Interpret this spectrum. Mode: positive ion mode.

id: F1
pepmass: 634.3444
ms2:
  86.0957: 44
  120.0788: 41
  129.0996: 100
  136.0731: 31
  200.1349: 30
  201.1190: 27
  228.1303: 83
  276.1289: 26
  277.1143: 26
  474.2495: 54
Small ions: 86.0957 C5H12N+. Often a marker: 86.0957 (leucine or isoleucine immonium); isomers are possible. No confident formula. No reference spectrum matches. Eluted at 221 s.

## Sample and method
Source: Solanum tuberosum
MS platform: maXis
Preparation in this study: C18 reversed-phase UHPLC on a Bruker maXis Impact, positive polarity, LC-MS and LC-MS/MS.
Method: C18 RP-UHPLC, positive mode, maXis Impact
Dataset: Food potato 2018
Keywords: Food, potato
